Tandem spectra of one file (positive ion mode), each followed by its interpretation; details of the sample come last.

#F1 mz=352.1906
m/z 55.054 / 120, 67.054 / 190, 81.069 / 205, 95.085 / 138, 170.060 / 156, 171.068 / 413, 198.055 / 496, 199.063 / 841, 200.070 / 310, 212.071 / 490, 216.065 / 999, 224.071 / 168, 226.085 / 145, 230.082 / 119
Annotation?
Ion formula probably C22H26NO3+. RT = 762 s.
Peak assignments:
  55.054 = C4H7+
  67.054 = C5H7+
  81.069 = C6H9+
  95.085 = C7H11+
  170.060 = C11H8NO+
  171.068 = C11H9NO+•
  198.055 = C12H8NO2+
  199.063 = C12H9NO2+•
  200.070 = C12H10NO2+
  212.071 = C13H10NO2+
  216.065 = C12H10NO3+
  224.071 = C14H10NO2+
  226.085 = C14H12NO2+
  230.082 = C13H12NO3+

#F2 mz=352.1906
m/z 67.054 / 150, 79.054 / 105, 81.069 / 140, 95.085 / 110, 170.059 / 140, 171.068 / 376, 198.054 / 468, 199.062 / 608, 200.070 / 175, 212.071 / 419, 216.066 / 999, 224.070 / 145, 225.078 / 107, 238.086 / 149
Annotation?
Ion formula probably C22H26NO3+. RT = 763 s.
Peak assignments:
  67.054 = C5H7+
  79.054 = C6H7+
  81.069 = C6H9+
  95.085 = C7H11+
  170.059 = C11H8NO+
  171.068 = C11H9NO+•
  198.054 = C12H8NO2+
  199.062 = C12H9NO2+•
  200.070 = C12H10NO2+
  212.071 = C13H10NO2+
  216.066 = C12H10NO3+
  224.070 = C14H10NO2+
  225.078 = C14H11NO2+•
  238.086 = C15H12NO2+

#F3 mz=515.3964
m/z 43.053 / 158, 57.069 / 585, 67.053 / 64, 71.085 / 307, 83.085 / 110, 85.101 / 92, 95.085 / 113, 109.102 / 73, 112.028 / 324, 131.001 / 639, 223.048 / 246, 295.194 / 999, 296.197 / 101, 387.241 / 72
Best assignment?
Small ions: 109.102 C8H13+, 95.085 C7H11+, 85.101 C6H13+, 83.085 C6H11+, 71.085 C5H11+, 57.069 C4H9+. RT = 763 s

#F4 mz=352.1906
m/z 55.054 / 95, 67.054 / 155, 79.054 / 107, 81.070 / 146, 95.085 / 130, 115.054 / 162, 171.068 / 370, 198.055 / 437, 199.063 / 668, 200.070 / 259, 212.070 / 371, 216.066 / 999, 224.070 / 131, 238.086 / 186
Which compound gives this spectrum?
Ion formula probably C22H26NO3+. RT = 765 s.
Peak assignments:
  55.054 = C4H7+
  67.054 = C5H7+
  79.054 = C6H7+
  81.070 = C6H9+
  95.085 = C7H11+
  115.054 = C9H7+
  171.068 = C11H9NO+•
  198.055 = C12H8NO2+
  199.063 = C12H9NO2+•
  200.070 = C12H10NO2+
  212.070 = C13H10NO2+
  216.066 = C12H10NO3+
  224.070 = C14H10NO2+
  238.086 = C15H12NO2+

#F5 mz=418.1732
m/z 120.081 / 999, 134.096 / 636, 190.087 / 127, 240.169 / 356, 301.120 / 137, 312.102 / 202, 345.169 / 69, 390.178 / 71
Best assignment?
C22H25N3NaO4+; most likely C22H25N3O4 as [M+Na]+. No structure assigned. A better scan would help confirm this. RT = 768 s.
Peak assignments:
  120.081 = C8H10N+
  134.096 = C9H12N+
  190.087 = C11H12NO2+
  312.102 = C21H14NO2+
  390.178 = C21H25N3NaO3+ loss of CO

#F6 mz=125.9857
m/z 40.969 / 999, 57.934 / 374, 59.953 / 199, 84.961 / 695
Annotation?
Reads as inorganic or metal-containing ion. A better scan would help confirm this. RT = 772 s

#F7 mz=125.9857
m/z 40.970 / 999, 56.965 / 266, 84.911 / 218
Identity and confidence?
Reads as inorganic or metal-containing ion. A better scan would help confirm this. RT = 773 s

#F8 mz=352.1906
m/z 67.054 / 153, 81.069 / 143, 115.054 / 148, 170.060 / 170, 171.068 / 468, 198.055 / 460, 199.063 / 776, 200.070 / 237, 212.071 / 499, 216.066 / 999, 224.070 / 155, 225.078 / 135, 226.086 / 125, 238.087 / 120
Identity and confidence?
Ion formula probably C22H26NO3+. RT = 773 s.
Peak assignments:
  67.054 = C5H7+
  81.069 = C6H9+
  115.054 = C9H7+
  170.060 = C11H8NO+
  171.068 = C11H9NO+•
  198.055 = C12H8NO2+
  199.063 = C12H9NO2+•
  200.070 = C12H10NO2+
  212.071 = C13H10NO2+
  216.066 = C12H10NO3+
  224.070 = C14H10NO2+
  225.078 = C14H11NO2+•
  226.086 = C14H12NO2+
  238.087 = C15H12NO2+

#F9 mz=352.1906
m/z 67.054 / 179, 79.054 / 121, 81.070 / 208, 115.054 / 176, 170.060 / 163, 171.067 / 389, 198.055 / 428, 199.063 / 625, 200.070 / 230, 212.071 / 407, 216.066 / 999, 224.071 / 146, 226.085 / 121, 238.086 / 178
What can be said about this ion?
Ion formula probably C22H26NO3+. RT = 775 s.
Peak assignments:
  67.054 = C5H7+
  79.054 = C6H7+
  81.070 = C6H9+
  115.054 = C9H7+
  170.060 = C11H8NO+
  171.067 = C11H9NO+•
  198.055 = C12H8NO2+
  199.063 = C12H9NO2+•
  200.070 = C12H10NO2+
  212.071 = C13H10NO2+
  216.066 = C12H10NO3+
  224.071 = C14H10NO2+
  226.085 = C14H12NO2+
  238.086 = C15H12NO2+

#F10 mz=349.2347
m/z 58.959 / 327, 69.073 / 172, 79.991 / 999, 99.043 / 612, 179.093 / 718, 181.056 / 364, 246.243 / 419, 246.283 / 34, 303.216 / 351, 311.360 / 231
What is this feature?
Ion formula probably C19H34NaO4+. Another ion of the same compound would help confirm this. Much of the strong signal is not assigned to this ion. RT = 775 s

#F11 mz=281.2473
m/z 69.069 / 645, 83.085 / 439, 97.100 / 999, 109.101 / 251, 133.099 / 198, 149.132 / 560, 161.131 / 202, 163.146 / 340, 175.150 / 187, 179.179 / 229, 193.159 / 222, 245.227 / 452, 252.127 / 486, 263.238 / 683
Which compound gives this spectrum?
C18H33O2+; most likely C18H32O2 as [M+H]+. No structure assigned. RT = 776 s.
Peak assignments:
  69.069 = C5H9+
  83.085 = C6H11+
  97.100 = C7H13+
  109.101 = C8H13+
  149.132 = C11H17+
  179.179 = C13H23+
  193.159 = C13H21O+ loss of C5H12O
  245.227 = C18H29+ loss of 2 H2O
  263.238 = C18H31O+ loss of H2O

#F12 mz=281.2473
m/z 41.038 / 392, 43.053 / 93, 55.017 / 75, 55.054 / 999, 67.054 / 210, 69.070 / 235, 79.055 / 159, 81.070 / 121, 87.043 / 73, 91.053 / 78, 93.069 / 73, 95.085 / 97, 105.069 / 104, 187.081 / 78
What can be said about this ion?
A weak lead: FA 18:2, C18H32O2, [M+H]+. RT = 776 s.
Peak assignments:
  41.038 = C3H5+
  43.053 = C3H7+
  55.017 = C3H3O+
  55.054 = C4H7+
  67.054 = C5H7+
  69.070 = C5H9+
  79.055 = C6H7+
  81.070 = C6H9+
  87.043 = C4H7O2+
  93.069 = C7H9+
  95.085 = C7H11+
  105.069 = C8H9+

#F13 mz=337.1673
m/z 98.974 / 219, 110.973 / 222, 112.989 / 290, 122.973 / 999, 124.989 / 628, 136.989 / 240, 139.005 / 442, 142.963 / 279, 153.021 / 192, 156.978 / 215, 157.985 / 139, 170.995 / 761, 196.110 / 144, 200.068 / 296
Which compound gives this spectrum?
Tentative formulas, best first: C18H26ClN2O2+ (68% of fragment height). RT = 776 s

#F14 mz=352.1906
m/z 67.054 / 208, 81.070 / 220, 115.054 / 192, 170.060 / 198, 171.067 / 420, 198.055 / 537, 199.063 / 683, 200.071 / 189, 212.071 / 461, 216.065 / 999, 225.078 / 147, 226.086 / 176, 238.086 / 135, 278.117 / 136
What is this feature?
Ion formula probably C22H26NO3+. RT = 778 s.
Peak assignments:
  67.054 = C5H7+
  81.070 = C6H9+
  115.054 = C9H7+
  170.060 = C11H8NO+
  171.067 = C11H9NO+•
  198.055 = C12H8NO2+
  199.063 = C12H9NO2+•
  200.071 = C12H10NO2+
  212.071 = C13H10NO2+
  216.065 = C12H10NO3+
  225.078 = C14H11NO2+•
  226.086 = C14H12NO2+
  238.086 = C15H12NO2+
  278.117 = C18H16NO2+ loss of C4H10O

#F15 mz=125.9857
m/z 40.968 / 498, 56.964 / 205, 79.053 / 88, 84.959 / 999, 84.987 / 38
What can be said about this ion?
Reads as inorganic or metal-containing ion. RT = 779 s

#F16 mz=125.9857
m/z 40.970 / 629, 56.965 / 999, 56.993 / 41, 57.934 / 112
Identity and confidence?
Reads as inorganic or metal-containing ion. A better scan would help confirm this. RT = 779 s

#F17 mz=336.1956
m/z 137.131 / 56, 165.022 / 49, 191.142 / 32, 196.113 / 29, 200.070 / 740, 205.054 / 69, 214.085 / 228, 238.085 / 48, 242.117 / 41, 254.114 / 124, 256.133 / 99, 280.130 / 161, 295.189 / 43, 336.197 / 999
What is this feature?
Tentatively CC=CC1Oc2c(-c3ccccc3)c[nH]c(=O)c2C2C(C)CCCC12 or a related isomer (C22H25NO2, [M+H]+). A better scan would help confirm this. RT = 780 s.
Peak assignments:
  191.142 = C13H19O+
  200.070 = C12H10NO2+
  214.085 = C13H12NO2+
  238.085 = C15H12NO2+ loss of C7H14
  242.117 = C15H16NO2+ loss of C7H10
  256.133 = C16H18NO2+ loss of C6H8
  336.197 = precursor
Chance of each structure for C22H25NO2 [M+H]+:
  CC=CC1Oc2c(-c3ccccc3)c[nH]c(=O)c2C2C(C)CCCC12: 33%
  CC1CCCC2C=CC(C)C3(C(=O)NC=C(c4ccccc4)C3=O)C12: 11%
  CC=CC1Oc2c(-c3ccccc3)c[nH]c(=O)c2C2CC(C)CCC12: 3%
  none of these: 53%

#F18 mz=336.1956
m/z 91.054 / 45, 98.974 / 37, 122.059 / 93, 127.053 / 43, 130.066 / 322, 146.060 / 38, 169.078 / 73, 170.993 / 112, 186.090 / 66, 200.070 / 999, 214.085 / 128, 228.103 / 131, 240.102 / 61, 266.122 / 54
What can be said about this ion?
Tentatively CC=CC1Oc2c(-c3ccccc3)c[nH]c(=O)c2C2C(C)CCCC12 (C22H25NO2, [M+H]+). A better scan would help confirm this. RT = 780 s.
Peak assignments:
  91.054 = C7H7+
  122.059 = C7H8NO+
  127.053 = C10H7+
  130.066 = C9H8N+
  200.070 = C12H10NO2+
  214.085 = C13H12NO2+
  228.103 = C14H14NO2+
  240.102 = C15H14NO2+ loss of C7H12
Chance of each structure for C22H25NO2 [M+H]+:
  CC=CC1Oc2c(-c3ccccc3)c[nH]c(=O)c2C2C(C)CCCC12: 52%
  none of these: 48%

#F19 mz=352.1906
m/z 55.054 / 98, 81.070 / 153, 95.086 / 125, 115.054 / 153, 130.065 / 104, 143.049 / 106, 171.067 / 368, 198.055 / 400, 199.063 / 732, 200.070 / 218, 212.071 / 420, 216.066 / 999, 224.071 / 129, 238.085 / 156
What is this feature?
Ion formula probably C22H26NO3+. RT = 780 s.
Peak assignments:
  55.054 = C4H7+
  81.070 = C6H9+
  95.086 = C7H11+
  115.054 = C9H7+
  130.065 = C9H8N+
  143.049 = C10H7O+
  171.067 = C11H9NO+•
  198.055 = C12H8NO2+
  199.063 = C12H9NO2+•
  200.070 = C12H10NO2+
  212.071 = C13H10NO2+
  216.066 = C12H10NO3+
  224.071 = C14H10NO2+
  238.085 = C15H12NO2+

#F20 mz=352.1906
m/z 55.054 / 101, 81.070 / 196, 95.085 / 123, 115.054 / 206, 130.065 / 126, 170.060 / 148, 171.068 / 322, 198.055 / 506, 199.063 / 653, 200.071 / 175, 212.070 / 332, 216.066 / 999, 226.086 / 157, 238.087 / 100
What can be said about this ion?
Ion formula probably C22H26NO3+. RT = 783 s.
Peak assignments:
  55.054 = C4H7+
  81.070 = C6H9+
  95.085 = C7H11+
  115.054 = C9H7+
  130.065 = C9H8N+
  170.060 = C11H8NO+
  171.068 = C11H9NO+•
  198.055 = C12H8NO2+
  199.063 = C12H9NO2+•
  200.071 = C12H10NO2+
  212.070 = C13H10NO2+
  216.066 = C12H10NO3+
  226.086 = C14H12NO2+
  238.087 = C15H12NO2+

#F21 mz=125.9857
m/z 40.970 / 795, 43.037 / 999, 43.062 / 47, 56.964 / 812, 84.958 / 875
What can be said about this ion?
Reads as inorganic or metal-containing ion. A better scan would help confirm this. RT = 784 s

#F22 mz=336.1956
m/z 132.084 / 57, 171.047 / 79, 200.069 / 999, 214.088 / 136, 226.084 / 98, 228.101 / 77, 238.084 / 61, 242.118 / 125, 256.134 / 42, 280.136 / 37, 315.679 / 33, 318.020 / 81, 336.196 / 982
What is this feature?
Tentatively CC=CC1Oc2c(-c3ccccc3)c[nH]c(=O)c2C2C(C)CCCC12 (C22H25NO2, [M+H]+). RT = 784 s.
Peak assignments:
  200.069 = C12H10NO2+
  226.084 = C14H12NO2+
  228.101 = C14H14NO2+
  238.084 = C15H12NO2+ loss of C7H14
  242.118 = C15H16NO2+ loss of C7H10
  256.134 = C16H18NO2+ loss of C6H8
  336.196 = precursor
Chance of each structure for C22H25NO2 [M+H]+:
  CC=CC1Oc2c(-c3ccccc3)c[nH]c(=O)c2C2C(C)CCCC12: 56%
  CC1CCCC2C=CC(C)C3(C(=O)NC=C(c4ccccc4)C3=O)C12: 3%
  none of these: 41%

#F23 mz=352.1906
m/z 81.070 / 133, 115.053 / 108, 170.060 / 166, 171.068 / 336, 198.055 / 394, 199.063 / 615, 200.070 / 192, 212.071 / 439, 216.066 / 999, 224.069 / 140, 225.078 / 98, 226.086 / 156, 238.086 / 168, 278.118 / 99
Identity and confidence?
Ion formula probably C22H26NO3+. RT = 785 s.
Peak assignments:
  81.070 = C6H9+
  115.053 = C9H7+
  170.060 = C11H8NO+
  171.068 = C11H9NO+•
  198.055 = C12H8NO2+
  199.063 = C12H9NO2+•
  200.070 = C12H10NO2+
  212.071 = C13H10NO2+
  216.066 = C12H10NO3+
  224.069 = C14H10NO2+
  226.086 = C14H12NO2+
  238.086 = C15H12NO2+
  278.118 = C18H16NO2+ loss of C4H10O

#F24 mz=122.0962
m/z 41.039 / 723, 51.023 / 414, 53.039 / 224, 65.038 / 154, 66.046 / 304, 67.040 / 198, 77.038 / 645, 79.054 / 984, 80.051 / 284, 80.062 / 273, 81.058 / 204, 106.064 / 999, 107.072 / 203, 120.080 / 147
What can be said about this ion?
C8H12N+; most likely C8H11N as [M+H]+. No structure assigned. RT = 787 s.
Peak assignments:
  41.039 = C3H5+ loss of C5H7N
  51.023 = C4H3+ loss of C4H9N
  53.039 = C4H5+ loss of C4H7N
  65.038 = C5H5+ loss of C3H7N
  77.038 = C6H5+ loss of C2H7N
  79.054 = C6H7+ loss of C2H5N
  107.072 = C7H9N+•
Chance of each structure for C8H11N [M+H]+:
  2,4,6-Trimethylpyridine, Cc1cc(C)nc(C)c1: 28%
  2,3,6-trimethylpyridine, Cc1ccc(C)c(C)n1: 6%
  2,3,5-Trimethylpyridine, Cc1cnc(C)c(C)c1: 4%
  none of these: 62%

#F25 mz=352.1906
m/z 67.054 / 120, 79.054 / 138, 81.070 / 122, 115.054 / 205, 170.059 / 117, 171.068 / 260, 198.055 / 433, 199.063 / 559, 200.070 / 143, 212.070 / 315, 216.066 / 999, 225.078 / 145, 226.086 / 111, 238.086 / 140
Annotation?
Ion formula probably C22H26NO3+. RT = 788 s.
Peak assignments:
  67.054 = C5H7+
  79.054 = C6H7+
  81.070 = C6H9+
  115.054 = C9H7+
  170.059 = C11H8NO+
  171.068 = C11H9NO+•
  198.055 = C12H8NO2+
  199.063 = C12H9NO2+•
  200.070 = C12H10NO2+
  212.070 = C13H10NO2+
  216.066 = C12H10NO3+
  225.078 = C14H11NO2+•
  226.086 = C14H12NO2+
  238.086 = C15H12NO2+

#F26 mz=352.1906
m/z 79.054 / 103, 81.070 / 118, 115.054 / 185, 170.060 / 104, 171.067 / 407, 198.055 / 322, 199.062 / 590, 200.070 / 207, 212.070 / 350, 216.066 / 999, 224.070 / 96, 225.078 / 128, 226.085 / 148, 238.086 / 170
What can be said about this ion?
Ion formula probably C22H26NO3+. RT = 790 s.
Peak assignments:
  79.054 = C6H7+
  81.070 = C6H9+
  115.054 = C9H7+
  170.060 = C11H8NO+
  171.067 = C11H9NO+•
  198.055 = C12H8NO2+
  199.062 = C12H9NO2+•
  200.070 = C12H10NO2+
  212.070 = C13H10NO2+
  216.066 = C12H10NO3+
  224.070 = C14H10NO2+
  225.078 = C14H11NO2+•
  226.085 = C14H12NO2+
  238.086 = C15H12NO2+

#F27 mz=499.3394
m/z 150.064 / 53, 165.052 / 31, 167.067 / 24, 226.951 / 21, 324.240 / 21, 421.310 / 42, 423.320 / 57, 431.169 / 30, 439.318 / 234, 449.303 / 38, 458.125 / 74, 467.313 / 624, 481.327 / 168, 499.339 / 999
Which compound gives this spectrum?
C29H48NaO5+; most likely C29H48O5 as [M+Na]+. No structure assigned. RT = 790 s.
Peak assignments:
  165.052 = C7H10NaO3+
  421.310 = C29H41O2+ loss of H7NaO3
  423.320 = C27H44NaO2+ loss of C2H4O3
  439.318 = C27H44NaO3+ loss of C2H4O2
  467.313 = C28H44NaO4+ loss of CH4O
  481.327 = C29H46NaO4+ loss of H2O
  499.339 = precursor
Chance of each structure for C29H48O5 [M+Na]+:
  CCCC(C)C1OC1CC(C)C=CC=C(C)C1OC(=O)CC(O)CCC(C)(OC)CC=CC1C: 30%
  COC1C=C2C3(O)CCC(C(C)C=CC(C)C(C)C)C3(C)CCC2(O)C2(C)CCC(O)CC12O: 6%
  none of these: 64%

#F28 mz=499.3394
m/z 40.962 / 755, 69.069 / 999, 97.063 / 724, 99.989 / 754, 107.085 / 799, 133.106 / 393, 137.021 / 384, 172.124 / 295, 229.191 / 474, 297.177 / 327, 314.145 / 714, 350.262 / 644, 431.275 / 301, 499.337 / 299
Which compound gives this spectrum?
Ion formula probably C31H47O5+. Much of the strong signal is not assigned to this ion. RT = 791 s

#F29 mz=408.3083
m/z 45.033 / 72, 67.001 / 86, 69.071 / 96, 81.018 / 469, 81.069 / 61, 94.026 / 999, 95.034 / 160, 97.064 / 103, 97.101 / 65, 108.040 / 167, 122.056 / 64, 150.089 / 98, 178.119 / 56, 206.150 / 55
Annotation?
Tentative formulas, best first: C24H42NO4+ (79% of fragment height). Small ions: 97.101 C7H13+, 95.034 C3H3N4+, 69.071 C5H9+, 45.033 C2H5O+. RT = 791 s

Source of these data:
Organism or sample type: Aspergillus section Flavi
Acquired on: Agilent Quadrupole Time-of-Flight LC/MS
Preparation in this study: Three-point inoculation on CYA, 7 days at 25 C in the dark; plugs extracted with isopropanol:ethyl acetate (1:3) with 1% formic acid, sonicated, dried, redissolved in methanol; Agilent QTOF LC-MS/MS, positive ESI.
Time: 7 days
Material: agar culture plugs
Extract: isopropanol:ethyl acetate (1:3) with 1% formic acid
Medium: Czapek yeast agar (CYA)
Data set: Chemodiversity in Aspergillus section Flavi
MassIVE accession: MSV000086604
